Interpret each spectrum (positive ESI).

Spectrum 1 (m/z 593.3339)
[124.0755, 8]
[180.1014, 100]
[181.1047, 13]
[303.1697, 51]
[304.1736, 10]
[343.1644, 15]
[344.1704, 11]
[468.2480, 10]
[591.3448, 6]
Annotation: [M+H]+ of C33H44N4O6; best candidate, uncertain: Urobilinogen, CCC1=C(C)C(Cc2[nH]c(Cc3[nH]c(CC4NC(=O)C(C)=C4CC)c(C)c3CCC(=O)O)c(CCC(=O)O)c2C)NC1=O. Class: Tetrapyrroles and derivatives. Confidence 0.69. Observed at 7.3 min.
Chance of each structure for C33H44N4O6 [M+H]+: Urobilinogen, CCC1=C(C)C(Cc2[nH]c(Cc3[nH]c(CC4NC(=O)C(C)=C4CC)c(C)c3CCC(=O)O)c(CCC(=O)O)c2C)NC1=O, p=69% | CCC1=C(C)C(Cc2[nH]c(Cc3[nH]c(CC4NC(=O)C(CC)=C4C)c(C)c3CCC(=O)O)c(CCC(=O)O)c2C)NC1=O, p=6% | other, p=25%
Assigned peaks: 124.0755 C7H10NO+ | 180.1014 C10H14NO2+ | 303.1697 C17H23N2O3+ | 343.1644 C19H23N2O4+ | 344.1704 C19H24N2O4+• | 468.2480 C26H34N3O5+ (C7H11NO lost)

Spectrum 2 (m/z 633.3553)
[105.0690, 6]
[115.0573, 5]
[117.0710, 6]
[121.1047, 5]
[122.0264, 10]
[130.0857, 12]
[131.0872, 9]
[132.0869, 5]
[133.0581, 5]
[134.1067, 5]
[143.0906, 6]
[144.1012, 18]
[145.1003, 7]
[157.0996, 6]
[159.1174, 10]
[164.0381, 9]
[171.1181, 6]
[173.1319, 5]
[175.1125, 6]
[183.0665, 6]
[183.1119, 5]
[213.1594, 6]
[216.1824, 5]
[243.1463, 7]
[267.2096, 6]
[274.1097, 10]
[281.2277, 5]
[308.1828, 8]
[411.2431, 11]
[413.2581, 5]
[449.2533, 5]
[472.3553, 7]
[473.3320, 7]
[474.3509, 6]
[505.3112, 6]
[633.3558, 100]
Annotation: By mass alone: 173.1319 C13H17+, 145.1003 C11H13+, 105.0690 C8H9+. No formula scored well. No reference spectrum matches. Observed at 8.2 min.

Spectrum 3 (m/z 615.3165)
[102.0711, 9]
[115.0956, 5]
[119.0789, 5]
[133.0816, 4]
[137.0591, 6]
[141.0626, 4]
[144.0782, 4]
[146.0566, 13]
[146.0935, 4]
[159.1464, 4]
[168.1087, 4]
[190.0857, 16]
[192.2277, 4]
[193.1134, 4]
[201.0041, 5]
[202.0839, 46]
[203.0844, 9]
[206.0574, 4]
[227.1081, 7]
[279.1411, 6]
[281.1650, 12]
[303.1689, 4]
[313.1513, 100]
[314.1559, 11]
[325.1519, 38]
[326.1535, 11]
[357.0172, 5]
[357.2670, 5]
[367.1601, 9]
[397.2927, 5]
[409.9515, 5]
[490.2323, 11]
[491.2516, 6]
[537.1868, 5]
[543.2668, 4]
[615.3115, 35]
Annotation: [M+Na]+ of C33H44N4O6; best candidate, uncertain: Urobilinogen, CCC1=C(C)C(Cc2[nH]c(Cc3[nH]c(CC4NC(=O)C(C)=C4CC)c(C)c3CCC(=O)O)c(CCC(=O)O)c2C)NC1=O. Class: Tetrapyrroles and derivatives. Confidence 0.51. Observed at 7.3 min.
Chance of each structure for C33H44N4O6 [M+Na]+: Urobilinogen, CCC1=C(C)C(Cc2[nH]c(Cc3[nH]c(CC4NC(=O)C(C)=C4CC)c(C)c3CCC(=O)O)c(CCC(=O)O)c2C)NC1=O, p=51% | CCC1=C(C)C(Cc2[nH]c(Cc3[nH]c(CC4NC(=O)C(CC)=C4C)c(C)c3CCC(=O)O)c(CCC(=O)O)c2C)NC1=O, p=16% | other, p=33%
Assigned peaks: 137.0591 C8H9O2+ | 141.0626 C4H10N2NaO2+ | 144.0782 C8H11NNa+ | 146.0566 C7H9NNaO+ | 146.0935 C8H13NNa+ | 190.0857 C11H12NO2+ | 206.0574 C12H9NNaO+ | 279.1411 C11H20N4NaO3+ | 281.1650 C18H21N2O+ | 615.3115 C33H44N4NaO6+ (precursor)

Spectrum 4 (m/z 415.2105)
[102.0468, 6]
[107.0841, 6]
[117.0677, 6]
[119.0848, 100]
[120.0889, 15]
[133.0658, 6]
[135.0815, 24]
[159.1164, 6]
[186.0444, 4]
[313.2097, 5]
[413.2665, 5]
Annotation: Ion C24H31O6+, likely [M+H]+ of C24H30O6; structure open. Confidence 0.78. Observed at 8.0 min.
Chance of each structure: COCC(Cc1ccc(OC)c(OC)c1)C(COC)Cc1cc(OC)c2c(c1)OCO2 as [M+H-H2O]+, p=15% | Dimethyldibenzylidene sorbitol, Cc1ccc(C2OC3COC(c4ccc(C)c(C)c4)OC3C(C(O)CO)O2)cc1C as [M+H]+, p=4% | other, p=81%
Assigned peaks: 107.0841 C8H11+ | 119.0848 C9H11+ | 159.1164 C12H15+

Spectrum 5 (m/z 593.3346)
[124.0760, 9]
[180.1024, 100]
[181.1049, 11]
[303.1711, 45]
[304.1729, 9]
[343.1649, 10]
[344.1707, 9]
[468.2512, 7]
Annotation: [M+H]+ of C33H44N4O6; best candidate, uncertain: Urobilinogen, CCC1=C(C)C(Cc2[nH]c(Cc3[nH]c(CC4NC(=O)C(C)=C4CC)c(C)c3CCC(=O)O)c(CCC(=O)O)c2C)NC1=O. Class: Tetrapyrroles and derivatives. Confidence 0.69. Observed at 7.4 min.
Chance of each structure for C33H44N4O6 [M+H]+: Urobilinogen, CCC1=C(C)C(Cc2[nH]c(Cc3[nH]c(CC4NC(=O)C(C)=C4CC)c(C)c3CCC(=O)O)c(CCC(=O)O)c2C)NC1=O, p=69% | CCC1=C(C)C(Cc2[nH]c(Cc3[nH]c(CC4NC(=O)C(CC)=C4C)c(C)c3CCC(=O)O)c(CCC(=O)O)c2C)NC1=O, p=6% | other, p=25%
Assigned peaks: 124.0760 C7H10NO+ | 180.1024 C10H14NO2+ | 343.1649 C19H23N2O4+ | 468.2512 C31H34NO3+ (C2H11N3O3 lost)

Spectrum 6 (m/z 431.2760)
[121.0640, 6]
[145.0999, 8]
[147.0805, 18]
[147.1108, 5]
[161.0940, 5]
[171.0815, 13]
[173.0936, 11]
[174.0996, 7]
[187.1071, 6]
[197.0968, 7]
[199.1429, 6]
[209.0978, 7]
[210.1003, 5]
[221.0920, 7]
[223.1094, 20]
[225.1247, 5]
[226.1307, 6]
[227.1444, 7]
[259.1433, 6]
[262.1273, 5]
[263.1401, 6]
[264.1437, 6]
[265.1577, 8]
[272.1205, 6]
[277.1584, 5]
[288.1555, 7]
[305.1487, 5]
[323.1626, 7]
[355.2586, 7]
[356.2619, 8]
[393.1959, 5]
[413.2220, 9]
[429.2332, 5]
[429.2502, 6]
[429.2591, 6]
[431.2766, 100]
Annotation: The ion is C24H40NaO5+. This scan alone may not settle the call. Observed at 7.1 min.

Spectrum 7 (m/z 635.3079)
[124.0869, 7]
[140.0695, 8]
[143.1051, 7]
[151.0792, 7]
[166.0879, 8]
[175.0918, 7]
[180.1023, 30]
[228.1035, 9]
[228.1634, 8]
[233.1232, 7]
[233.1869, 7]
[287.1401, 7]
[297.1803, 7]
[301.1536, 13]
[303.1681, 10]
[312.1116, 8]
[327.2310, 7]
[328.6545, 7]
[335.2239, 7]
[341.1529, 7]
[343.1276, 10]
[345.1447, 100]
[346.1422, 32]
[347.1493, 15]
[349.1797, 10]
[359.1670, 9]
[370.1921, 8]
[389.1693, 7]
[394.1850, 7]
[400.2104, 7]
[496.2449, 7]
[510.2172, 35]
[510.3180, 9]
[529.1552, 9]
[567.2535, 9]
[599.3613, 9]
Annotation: Ion C34H43N4O8+, likely [M+H]+ of C34H42N4O8; structure open. Class: Tetrapyrroles and derivatives. This scan alone may not settle the call. Confidence 0.81. Observed at 7.0 min.
Assigned peaks: 124.0869 C6H10N3+ | 140.0695 C7H10NO2+ | 143.1051 C8H15O2+ | 180.1023 C10H14NO2+ | 233.1232 C8H17N4O4+ | 297.1803 C15H25N2O4+ | 301.1536 C17H21N2O3+ | 303.1681 C17H23N2O3+ | 312.1116 C20H14N3O+ | 327.2310 C22H31O2+ | 341.1529 C24H21O2+ | 343.1276 C18H19N2O5+ | 346.1422 C22H20NO3+ | 349.1797 C23H25O3+ | 389.1693 C20H25N2O6+ | 394.1850 C20H28NO7+ | 400.2104 C23H30NO5+

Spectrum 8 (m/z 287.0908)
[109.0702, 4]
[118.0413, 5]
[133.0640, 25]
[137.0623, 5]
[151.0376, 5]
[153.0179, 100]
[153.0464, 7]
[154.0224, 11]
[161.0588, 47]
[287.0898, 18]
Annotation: Likely isosakuranetin, COc1ccc(C2CC(=O)c3c(O)cc(O)cc3O2)cc1 (C16H14O5, [M+H]+). Class: Flavonoids. Confidence 0.86. Observed at 7.2 min.
Chance of each structure for C16H14O5 [M+H]+: isosakuranetin, COc1ccc(C2CC(=O)c3c(O)cc(O)cc3O2)cc1, p=86% | other, p=14%
Assigned peaks: 133.0640 C9H9O+ (C7H6O4 lost) | 151.0376 C8H7O3+ (C8H8O2 lost) | 153.0179 C7H5O4+ (C9H10O lost) | 161.0588 C10H9O2+ (C6H6O3 lost) | 287.0898 C16H15O5+ (precursor)

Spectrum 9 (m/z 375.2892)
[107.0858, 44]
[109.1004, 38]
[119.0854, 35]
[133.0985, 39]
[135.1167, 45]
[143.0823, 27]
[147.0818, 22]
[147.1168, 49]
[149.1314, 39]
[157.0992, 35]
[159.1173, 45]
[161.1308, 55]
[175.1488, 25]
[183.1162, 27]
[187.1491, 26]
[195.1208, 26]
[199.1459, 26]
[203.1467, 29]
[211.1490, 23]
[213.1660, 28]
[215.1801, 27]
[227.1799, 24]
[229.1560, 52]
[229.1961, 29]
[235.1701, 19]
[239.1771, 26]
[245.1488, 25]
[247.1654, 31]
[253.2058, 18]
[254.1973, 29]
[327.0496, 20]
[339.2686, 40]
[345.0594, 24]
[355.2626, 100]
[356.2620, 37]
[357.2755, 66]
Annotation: The ion is C24H39O3+. Observed at 7.2 min.

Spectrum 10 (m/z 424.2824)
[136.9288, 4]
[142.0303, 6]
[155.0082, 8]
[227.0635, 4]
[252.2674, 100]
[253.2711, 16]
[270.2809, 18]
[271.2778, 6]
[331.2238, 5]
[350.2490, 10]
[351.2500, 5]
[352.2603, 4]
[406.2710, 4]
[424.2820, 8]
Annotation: Tentative composition C20H43NO6P+. This scan alone may not settle the call. Confidence 0.80. Observed at 8.8 min.
Assigned peaks: 252.2674 C17H34N+ (C3H9O6P lost) | 352.2603 C17H39NO4P+ (C3H4O2 lost) | 406.2710 C20H41NO5P+ (H2O lost) | 424.2820 C20H43NO6P+ (precursor)

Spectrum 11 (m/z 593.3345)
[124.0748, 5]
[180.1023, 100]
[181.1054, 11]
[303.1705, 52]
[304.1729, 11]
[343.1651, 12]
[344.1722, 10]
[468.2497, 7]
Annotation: [M+H]+ of C33H44N4O6; best candidate, uncertain: Urobilinogen, CCC1=C(C)C(Cc2[nH]c(Cc3[nH]c(CC4NC(=O)C(C)=C4CC)c(C)c3CCC(=O)O)c(CCC(=O)O)c2C)NC1=O. Class: Tetrapyrroles and derivatives. Confidence 0.65. Observed at 7.4 min.
Chance of each structure for C33H44N4O6 [M+H]+: Urobilinogen, CCC1=C(C)C(Cc2[nH]c(Cc3[nH]c(CC4NC(=O)C(C)=C4CC)c(C)c3CCC(=O)O)c(CCC(=O)O)c2C)NC1=O, p=65% | CCC1=C(C)C(Cc2[nH]c(Cc3[nH]c(CC4NC(=O)C(CC)=C4C)c(C)c3CCC(=O)O)c(CCC(=O)O)c2C)NC1=O, p=6% | other, p=29%
Assigned peaks: 124.0748 C7H10NO+ | 180.1023 C10H14NO2+ | 303.1705 C17H23N2O3+ | 343.1651 C19H23N2O4+

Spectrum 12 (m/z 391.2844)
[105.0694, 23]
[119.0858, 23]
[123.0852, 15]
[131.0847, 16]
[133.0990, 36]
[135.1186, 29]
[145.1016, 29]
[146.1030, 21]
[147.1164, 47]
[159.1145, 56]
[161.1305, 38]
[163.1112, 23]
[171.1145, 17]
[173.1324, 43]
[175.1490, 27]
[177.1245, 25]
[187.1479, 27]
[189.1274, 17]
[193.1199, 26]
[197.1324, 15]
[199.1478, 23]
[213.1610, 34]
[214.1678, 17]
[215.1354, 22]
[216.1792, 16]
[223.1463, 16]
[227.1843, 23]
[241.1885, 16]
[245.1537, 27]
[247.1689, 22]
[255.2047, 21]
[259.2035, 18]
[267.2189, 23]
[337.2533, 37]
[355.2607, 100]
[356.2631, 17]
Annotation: Ion C24H39O4+, likely [M+H]+ of C24H38O4; structure open. Observed at 7.5 min.

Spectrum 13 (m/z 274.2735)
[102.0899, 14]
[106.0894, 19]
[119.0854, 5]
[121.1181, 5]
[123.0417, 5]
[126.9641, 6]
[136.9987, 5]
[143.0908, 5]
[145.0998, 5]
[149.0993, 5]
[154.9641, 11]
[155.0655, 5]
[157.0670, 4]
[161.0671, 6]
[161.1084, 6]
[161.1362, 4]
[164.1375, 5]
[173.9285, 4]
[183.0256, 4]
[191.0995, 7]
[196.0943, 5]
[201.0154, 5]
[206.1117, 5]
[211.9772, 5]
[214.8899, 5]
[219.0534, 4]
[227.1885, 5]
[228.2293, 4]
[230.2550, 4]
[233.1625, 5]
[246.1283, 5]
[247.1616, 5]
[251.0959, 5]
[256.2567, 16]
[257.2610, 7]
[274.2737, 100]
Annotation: Tentative composition C16H36NO2+. Observed at 7.1 min.

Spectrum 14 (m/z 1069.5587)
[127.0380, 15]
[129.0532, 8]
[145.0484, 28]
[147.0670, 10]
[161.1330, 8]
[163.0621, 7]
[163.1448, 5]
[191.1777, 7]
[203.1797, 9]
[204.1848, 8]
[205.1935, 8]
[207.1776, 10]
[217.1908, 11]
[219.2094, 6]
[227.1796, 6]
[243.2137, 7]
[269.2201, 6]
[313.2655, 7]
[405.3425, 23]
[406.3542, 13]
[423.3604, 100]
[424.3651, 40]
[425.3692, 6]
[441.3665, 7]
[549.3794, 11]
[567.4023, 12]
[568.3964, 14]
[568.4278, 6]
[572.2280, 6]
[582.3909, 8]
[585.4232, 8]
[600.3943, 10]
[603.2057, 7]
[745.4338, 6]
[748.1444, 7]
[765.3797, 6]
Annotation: Tentative composition C54H85O21+. This scan alone may not settle the call. Much of the strong signal is not assigned to this ion. Observed at 7.8 min.

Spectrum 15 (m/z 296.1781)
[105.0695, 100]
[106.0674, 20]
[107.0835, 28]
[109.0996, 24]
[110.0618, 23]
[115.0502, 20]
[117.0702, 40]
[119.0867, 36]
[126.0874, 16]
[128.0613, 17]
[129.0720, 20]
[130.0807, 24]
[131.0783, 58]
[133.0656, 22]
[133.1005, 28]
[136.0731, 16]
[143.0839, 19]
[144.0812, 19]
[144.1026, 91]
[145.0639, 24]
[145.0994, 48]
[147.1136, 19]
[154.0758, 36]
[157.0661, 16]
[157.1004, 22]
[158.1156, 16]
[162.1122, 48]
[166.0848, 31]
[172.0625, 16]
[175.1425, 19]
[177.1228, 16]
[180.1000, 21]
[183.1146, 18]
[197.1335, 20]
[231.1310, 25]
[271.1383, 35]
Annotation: By mass alone: 144.0812 C10H10N+, 133.1005 C10H13+, 117.0702 C9H9+, 105.0695 C8H9+. No formula scored well. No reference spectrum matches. Observed at 7.3 min.

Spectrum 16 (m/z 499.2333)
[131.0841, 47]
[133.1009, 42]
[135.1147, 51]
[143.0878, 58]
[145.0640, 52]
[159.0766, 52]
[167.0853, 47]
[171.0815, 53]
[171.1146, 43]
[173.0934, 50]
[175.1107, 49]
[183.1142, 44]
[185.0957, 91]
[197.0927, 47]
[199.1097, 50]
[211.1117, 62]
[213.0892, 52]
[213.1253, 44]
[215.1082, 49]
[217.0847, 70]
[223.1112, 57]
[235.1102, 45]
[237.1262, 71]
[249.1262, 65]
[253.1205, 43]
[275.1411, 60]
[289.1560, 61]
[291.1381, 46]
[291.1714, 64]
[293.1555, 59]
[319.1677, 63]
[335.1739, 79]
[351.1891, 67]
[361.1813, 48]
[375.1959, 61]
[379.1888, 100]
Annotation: Tentative composition C28H35O8+. This scan alone may not settle the call. Confidence 0.80. Observed at 6.8 min.
Assigned peaks: 131.0841 C10H11+ | 133.1009 C10H13+ | 145.0640 C10H9O+ | 167.0853 C13H11+ | 175.1107 C12H15O+ | 185.0957 C13H13O+ | 199.1097 C14H15O+ | 211.1117 C15H15O+ | 213.0892 C14H13O2+ | 213.1253 C15H17O+ | 217.0847 C13H13O3+ | 223.1112 C16H15O+ | 235.1102 C17H15O+ | 237.1262 C17H17O+ | 249.1262 C18H17O+ | 253.1205 C17H17O2+ | 275.1411 C20H19O+ | 289.1560 C21H21O+ | 291.1381 C20H19O2+ | 291.1714 C21H23O+ | 319.1677 C22H23O2+ (C6H12O6 lost) | 375.1959 C25H27O3+ (C3H8O5 lost) | 379.1888 C24H27O4+ (C4H8O4 lost)

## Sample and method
Listed for the study as a whole: Homo sapiens, Rattus norvegicus
Mass spectrometer: maXis
Preparation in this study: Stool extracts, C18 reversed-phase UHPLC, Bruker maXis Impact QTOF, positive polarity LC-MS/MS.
Material: stool
Method: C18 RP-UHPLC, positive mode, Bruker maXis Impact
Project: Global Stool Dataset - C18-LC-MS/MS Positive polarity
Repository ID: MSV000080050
